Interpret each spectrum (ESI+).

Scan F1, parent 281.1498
281.1499 100 C14H21N2O4+ precursor
147.0919 31 C9H11N2+ (C5H10O4 lost)
263.1390 16 C14H19N2O3+ (H2O lost)
263.1029 14
165.1024 10 C9H13N2O+ (C5H8O3 lost)
218.0810 6 C12H12NO3+ (C2H9NO lost)
236.0916 5 C12H14NO4+ (C2H7N lost)
235.1082 5 C12H15N2O3+ (C2H6O lost)
249.0894 5
264.0856 5
220.7823 5
192.1018 5 C11H14NO2+ (C3H7NO2 lost)
249.1229 4
147.0802 4 C10H11O+ (C4H10N2O3 lost)
124.0761 4 C7H10NO+ (C7H11NO3 lost)
161.0955 4
189.0908 4 C12H13O2+ (C2H8N2O2 lost)
152.0712 3 C8H10NO2+ (C6H11NO2 lost)
Interpretation: Ion formula probably C14H21N2O4+. (p = 0.81). It comes off at 107 s.

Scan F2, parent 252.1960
252.1954 100 C15H26NO2+ precursor
178.1591 31 C12H20N+ (C3H6O2 lost)
234.1114 10
234.0756 5
206.0817 4
220.0962 4
206.1176 3
178.0866 3
110.0603 3 C6H8NO+ (C9H18O lost)
162.0902 3
107.0857 3 C8H11+ (C7H15NO2 lost)
234.1503 3
216.1012 2
192.1011 2
188.1072 2
178.1226 2 C11H16NO+ (C4H10O lost)
138.0548 2 C7H8NO2+ (C8H18 lost)
188.0699 2
Interpretation: Ion formula probably C15H26NO2+. (p = 0.79). It comes off at 107 s.

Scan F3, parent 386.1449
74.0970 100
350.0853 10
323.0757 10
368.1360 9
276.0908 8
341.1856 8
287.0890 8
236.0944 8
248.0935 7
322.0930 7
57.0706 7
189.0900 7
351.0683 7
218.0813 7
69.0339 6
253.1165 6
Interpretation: Low-mass fragments fit 74.0970 C4H12N+, 69.0339 C4H5O+. No formula scored well. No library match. It comes off at 107 s.

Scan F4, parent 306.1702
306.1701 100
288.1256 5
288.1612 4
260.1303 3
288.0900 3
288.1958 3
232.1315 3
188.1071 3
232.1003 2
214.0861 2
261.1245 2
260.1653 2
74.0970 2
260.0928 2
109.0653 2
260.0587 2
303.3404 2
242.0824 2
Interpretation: Likely formula C17H23NO4 ([M+H]+, ion C17H24NO4+). It comes off at 108 s.

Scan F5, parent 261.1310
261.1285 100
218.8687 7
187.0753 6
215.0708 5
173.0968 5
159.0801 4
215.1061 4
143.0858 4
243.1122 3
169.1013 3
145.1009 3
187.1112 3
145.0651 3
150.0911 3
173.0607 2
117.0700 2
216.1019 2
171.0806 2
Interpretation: Low-mass fragments fit 171.0806 C12H11O+, 169.1013 C13H13+, 143.0858 C11H11+, 117.0700 C9H9+. No formula scored well. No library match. It comes off at 108 s.

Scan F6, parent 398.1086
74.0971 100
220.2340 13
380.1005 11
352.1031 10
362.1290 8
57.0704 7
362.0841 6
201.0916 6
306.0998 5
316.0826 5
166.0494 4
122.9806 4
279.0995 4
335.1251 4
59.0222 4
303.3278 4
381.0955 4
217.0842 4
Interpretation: Low-mass fragments fit 74.0971 C4H12N+, 57.0704 C4H9+. Candidate ion formulas, none certain: C14H22N3NaO7P+, score 0.19. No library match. It comes off at 109 s.

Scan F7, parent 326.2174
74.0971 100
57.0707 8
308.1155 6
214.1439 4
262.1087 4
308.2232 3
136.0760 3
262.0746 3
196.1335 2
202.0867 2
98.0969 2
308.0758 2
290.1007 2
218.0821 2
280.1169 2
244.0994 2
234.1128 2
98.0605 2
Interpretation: Candidate ion formulas, none certain: C14H32NO7+, score 0.55. Under C14H32NO7+: fragment formulas: 214.1439 C11H20NO3+, 57.0707 C4H9+. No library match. It comes off at 109 s.

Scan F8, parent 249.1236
231.1129 100 C13H15N2O2+ (H2O lost)
249.1238 41 C13H17N2O3+ precursor
216.0892 10 C12H12N2O2+•
203.1192 9 C12H15N2O+ (CH2O2 lost)
188.0941 5
175.0750 2
203.0706 2
231.0735 2
147.0804 2
231.0798 2
205.1339 2
204.1021 1
133.0645 1
161.0598 1
105.0701 1
174.0785 1
161.0966 1
131.0854 1
Interpretation: Likely formula C13H16N2O3 ([M+H]+, ion C13H17N2O3+). (p = 0.73). It comes off at 109 s.
Ranked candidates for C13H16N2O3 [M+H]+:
CC1=C(N2CC2)C(=O)C(CCO)=C(N2CC2)C1=O (0.07)
Cc1c(CO)c2c(n1C)C(=O)C=C(N(C)C)C2=O (0.07)
something else (0.86)

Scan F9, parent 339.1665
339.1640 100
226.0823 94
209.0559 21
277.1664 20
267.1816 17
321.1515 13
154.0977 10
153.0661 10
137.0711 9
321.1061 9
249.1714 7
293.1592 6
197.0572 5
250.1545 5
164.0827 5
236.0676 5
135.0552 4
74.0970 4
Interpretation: Candidate ion formulas, none certain: C15H23N4O5+, score 0.71. Top candidate: [M+H]+ of C15H22N4O5. Under C15H23N4O5+: peaks explained: 277.1664 C14H21N4O2+, 267.1816 C13H23N4O2+, 249.1714 C13H21N4O+, 236.0676 C10H10N3O4+, 226.0823 C9H12N3O4+, 209.0559 C9H9N2O4+, 197.0572 C8H9N2O4+, 164.0827 C8H10N3O+, 154.0977 C7H12N3O+, 153.0661 C7H9N2O2+, 137.0711 C7H9N2O+, 135.0552 C7H7N2O+, 74.0970 C4H12N+. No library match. It comes off at 111 s.

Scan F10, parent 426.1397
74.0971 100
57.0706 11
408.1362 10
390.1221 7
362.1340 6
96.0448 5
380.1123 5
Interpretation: Low-mass fragments fit 96.0448 C5H6NO+, 74.0971 C4H12N+. Candidate ion formulas, none certain: C19H24NO10+, score 0.62. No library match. It comes off at 112 s.

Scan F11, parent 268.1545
268.1548 100 C14H22NO4+ precursor
250.1082 7
208.1338 7 C12H18NO2+ (C2H4O2 lost)
224.1646 7 C13H22NO2+ (CO2 lost)
250.1446 6 C14H20NO3+ (H2O lost)
222.1494 4 C13H20NO2+ (CH2O2 lost)
204.1019 4 C12H14NO2+ (C2H8O2 lost)
232.0968 3
194.0819 3 C10H12NO3+ (C4H10O lost)
222.0758 3
84.0813 3 C5H10N+ (C9H12O4 lost)
74.0971 3 C4H12N+ (C10H10O4 lost)
204.0664 3
250.0745 2
150.0912 2 C9H12NO+ (C5H10O3 lost)
250.1780 2
166.0862 2 C9H12NO2+ (C5H10O2 lost)
222.1123 2 C12H16NO3+ (C2H6O lost)
Interpretation: Likely formula C14H21NO4 ([M+H]+, ion C14H22NO4+). (p = 0.83). It comes off at 112 s.
Ranked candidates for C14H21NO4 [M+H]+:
3,5-diethoxycarbonyl-1,4-dihydrocollidine, CCOC(=O)C1=C(C)NC(C)=C(C(=O)OCC)C1C (0.25)
CCOC(=O)CCc1c(C)[nH]c(C(=O)OCC)c1C (0.03)
Aspersitin, CCC(C)C(=O)C1=C(N)C(C)(O)C(=O)C(C)=C1OC (0.03)
something else (0.69)

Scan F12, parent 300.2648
227.1757 100 C12H23N2O2+ (C4H11N lost)
209.1650 18
74.0971 14 C4H12N+
96.0813 11 C6H10N+
114.0918 7 C6H12NO+ (C10H22N2O lost)
282.0984 3
113.1076 2
254.1026 2
208.0967 2
236.0917 2
220.1439 1
192.1025 1
264.0879 1
57.0706 1
194.0813 1
Interpretation: Ion formula probably C16H34N3O2+. (p = 0.67). It comes off at 113 s.

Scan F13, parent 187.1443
142.1228 100 C8H16NO+ (CH3NO lost)
170.1177 87 C9H16NO2+ (NH3 lost)
100.0761 10 C5H10NO+ (C4H9NO lost)
128.0709 10 C6H10NO2+ (C3H9N lost)
60.0815 8 C3H10N+ (C6H9NO2 lost)
111.0443 7
86.0606 5 C4H8NO+ (C5H11NO lost)
55.9351 4
85.0654 4 C5H9O+ (C4H10N2O lost)
159.0806 3
88.0218 2
187.1450 2 C9H19N2O2+ precursor
181.9509 2
124.1124 2
131.0858 2
128.9509 2
90.9481 2
72.9378 2
Interpretation: Tentatively N'-propylhexanediamide, CCCNC(=O)CCCCC(N)=O (C9H18N2O2, [M+H]+). Likely class: Fatty Acyls. (p = 0.57). It comes off at 114 s.
Ranked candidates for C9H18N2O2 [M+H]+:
N'-propylhexanediamide, CCCNC(=O)CCCCC(N)=O (0.57)
something else (0.43)

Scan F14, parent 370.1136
74.0970 100 C4H12N+
306.0961 23 C12H18O9+•
352.1051 19
334.0956 16
324.1075 12
310.0956 10
288.0877 10 C15H14NO5+ (CH6O4 lost)
260.0927 9 C14H14NO4+ (C2H6O5 lost)
370.1099 9
262.1081 9 C14H16NO4+ (C2H4O5 lost)
292.0817 9 C14H14NO6+ (C2H6O3 lost)
57.0707 9 C4H9+
203.0700 9 C12H11O3+ (C4H9NO6 lost)
218.0826 9 C12H12NO3+ (C4H8O6 lost)
159.0805 8 C11H11O+
152.0702 8 C8H10NO2+
220.0968 8 C12H14NO3+ (C4H6O6 lost)
222.0772 7 C11H12NO4+ (C5H8O5 lost)
Interpretation: Ion formula probably C16H20NO9+. This scan alone may not settle the call. (p = 0.84). It comes off at 114 s.

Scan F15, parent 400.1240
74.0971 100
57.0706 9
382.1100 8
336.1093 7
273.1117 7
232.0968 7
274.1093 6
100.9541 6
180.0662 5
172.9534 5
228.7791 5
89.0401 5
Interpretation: Candidate ion formulas, none certain: C18H21ClF2N3O3+, score 0.91. Top candidate: [M+H]+ of C18H20ClF2N3O3. Under C18H21ClF2N3O3+: assigned ions: 336.1093 C17H17ClF2N3+, 232.0968 C13H14NO3+, 180.0662 C9H10NO3+, 89.0401 C4H6FO+, 74.0971 C4H12N+, 57.0706 C4H9+. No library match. It comes off at 115 s.

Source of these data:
Source given for the study: environmental samples
Mass spectrometer: Q Exactive HF
Study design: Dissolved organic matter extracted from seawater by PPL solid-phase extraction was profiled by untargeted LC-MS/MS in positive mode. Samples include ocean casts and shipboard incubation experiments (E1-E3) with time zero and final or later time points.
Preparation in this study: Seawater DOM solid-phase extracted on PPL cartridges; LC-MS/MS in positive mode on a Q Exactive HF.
Sample metadata: material: seawater dissolved organic matter; extract: PPL solid-phase extraction; setting: incubation experiment E3; method: LC-MS/MS positive mode, Q Exactive HF
Study: LC-MS/MS based non-targeted metabolomics from PPL solid-phase-extracted DOM from EXPORTS
